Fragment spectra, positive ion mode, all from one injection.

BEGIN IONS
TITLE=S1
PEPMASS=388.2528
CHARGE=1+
89.0590 846 C4H9O2+ (piece *CCOCCO)
133.0851 999 C6H13O3+ (piece *CCOCCOCCO)
177.1111 265 C8H17O4+ (piece *CCOCCOCCOCCO)
371.2253 109 C16H35O9+ loss of NH3
END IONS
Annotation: [M+NH4]+ of C16H34O9, probably Octaethylene glycol, OCCOCCOCCOCCOCCOCCOCCOCCO. Likely class: Organooxygen compounds. Estimated probability 0.90. RT 194 s.
Ranked candidates for C16H34O9 [M+NH4]+: Octaethylene glycol, OCCOCCOCCOCCOCCOCCOCCOCCO, p=90% | not listed, p=10%

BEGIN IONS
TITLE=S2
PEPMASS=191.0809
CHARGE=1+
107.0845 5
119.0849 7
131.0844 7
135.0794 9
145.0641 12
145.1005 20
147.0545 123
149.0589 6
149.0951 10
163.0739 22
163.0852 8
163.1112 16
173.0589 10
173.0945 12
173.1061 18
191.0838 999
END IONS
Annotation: Formula candidates: C10H11N2O2+ 0.81. Under C10H11N2O2+: fragments: 163.0852 C9H11N2O+, 147.0545 C8H7N2O+, 135.0794 C9H11O+, 119.0849 C9H11+, 107.0845 C8H11+. RT 191 s.

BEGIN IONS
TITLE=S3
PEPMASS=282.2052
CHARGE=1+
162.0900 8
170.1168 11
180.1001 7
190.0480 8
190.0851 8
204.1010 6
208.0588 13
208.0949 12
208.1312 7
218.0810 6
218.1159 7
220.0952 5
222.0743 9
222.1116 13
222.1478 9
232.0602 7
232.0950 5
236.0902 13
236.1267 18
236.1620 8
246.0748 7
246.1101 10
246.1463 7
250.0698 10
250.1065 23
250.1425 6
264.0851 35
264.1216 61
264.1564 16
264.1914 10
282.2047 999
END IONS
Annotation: Tentative composition C16H28NO3+. This spectrum alone may not be enough to confirm it. RT 200 s.

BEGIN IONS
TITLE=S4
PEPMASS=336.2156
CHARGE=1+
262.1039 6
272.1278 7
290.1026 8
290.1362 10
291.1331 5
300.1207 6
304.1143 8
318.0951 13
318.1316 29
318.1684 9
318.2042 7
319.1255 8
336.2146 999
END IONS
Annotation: Probably not a sample metabolite as such: calcium adduct ion, CaC13H34N3O4+. Estimated probability 0.58. RT 201 s.

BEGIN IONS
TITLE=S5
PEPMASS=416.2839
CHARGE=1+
89.0590 765 C4H9O2+
90.0624 43
133.0852 999 C6H13O3+
134.0885 95
177.1112 302 C8H17O4+
371.2255 184 C16H35O9+ loss of C2H7N
372.2287 47
END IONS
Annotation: C18H42NO9+; most likely C18H38O9 as [M+NH4]+. No structure assigned. Estimated probability 0.84. RT 194 s.
Ranked candidates for C18H38O9 [M+NH4]+: 3,6,9,12,15,18,21,24-octaoxahexacosan-1-ol, CCOCCOCCOCCOCCOCCOCCOCCOCCO, p=41% | not listed, p=59%

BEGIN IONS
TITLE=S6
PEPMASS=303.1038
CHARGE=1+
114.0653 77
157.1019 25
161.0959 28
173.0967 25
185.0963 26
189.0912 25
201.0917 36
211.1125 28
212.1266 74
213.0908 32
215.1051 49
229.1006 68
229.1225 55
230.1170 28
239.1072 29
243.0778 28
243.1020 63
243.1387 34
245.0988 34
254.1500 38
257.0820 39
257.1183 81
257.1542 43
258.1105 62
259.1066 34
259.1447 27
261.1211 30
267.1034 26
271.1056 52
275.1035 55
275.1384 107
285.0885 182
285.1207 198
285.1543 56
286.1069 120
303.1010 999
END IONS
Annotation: Probably not a sample metabolite as such: calcium adduct ion, CaC11H23N2O3S+. Estimated probability 0.59. RT 190 s.

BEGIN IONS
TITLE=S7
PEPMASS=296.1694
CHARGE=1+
87.0434 157 C4H7O2+
89.0590 395 C4H9O2+
103.0382 999 C4H7O3+ loss of C8H19NO4
103.0748 59 C5H11O2+ loss of C7H15NO5
131.0694 450 C6H11O3+ loss of C6H15NO4
133.0851 297 C6H13O3+ loss of C6H13NO4
135.0196 60
147.0643 231 C6H11O4+ loss of C6H15NO3
163.0957 119 C7H15O4+ loss of C5H11NO3
165.1115 104 C7H17O4+ loss of C5H9NO3
175.0955 352 C8H15O4+ loss of C4H11NO3
177.1112 291 C8H17O4+ loss of C4H9NO3
191.0902 189 C8H15O5+ loss of C4H11NO2
207.1221 54 C9H19O5+ loss of C3H7NO2
222.0738 42
222.1107 46
232.0952 57
236.0899 78
236.1275 43
236.1631 110
250.1057 159
250.1418 58
251.1479 343 C11H23O6+ loss of CH3NO
264.0866 60
264.1222 125
268.1178 41
269.1583 145 C11H25O7+ loss of HCN
278.0994 242
278.1372 331
278.1762 62
278.2090 54
279.1423 396 C12H23O7+ loss of NH3
END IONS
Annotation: Tentatively 1,4,7,10,13,16-hexaoxacyclooctadecan-2-one, O=C1COCCOCCOCCOCCOCCO1 (C12H22O7, [M+NH4]+). Estimated probability 0.63. RT 199 s.
Ranked candidates for C12H22O7 [M+NH4]+: 1,4,7,10,13,16-hexaoxacyclooctadecan-2-one, O=C1COCCOCCOCCOCCOCCO1, p=63% | not listed, p=37%

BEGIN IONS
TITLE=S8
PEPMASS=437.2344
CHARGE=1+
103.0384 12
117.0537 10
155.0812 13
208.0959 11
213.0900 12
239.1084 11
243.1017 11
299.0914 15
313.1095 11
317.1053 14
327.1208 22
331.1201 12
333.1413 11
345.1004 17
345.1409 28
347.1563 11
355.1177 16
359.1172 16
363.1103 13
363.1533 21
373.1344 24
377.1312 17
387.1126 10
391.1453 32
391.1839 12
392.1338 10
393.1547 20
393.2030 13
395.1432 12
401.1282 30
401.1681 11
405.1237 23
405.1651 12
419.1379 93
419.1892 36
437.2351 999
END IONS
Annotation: Tentative composition C18H38NaO10+. This ion alone may not settle the call. RT 193 s.

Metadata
Source given for the study: environmental samples
Mass spectrometer: LTQ Orbitrap Elite
Material: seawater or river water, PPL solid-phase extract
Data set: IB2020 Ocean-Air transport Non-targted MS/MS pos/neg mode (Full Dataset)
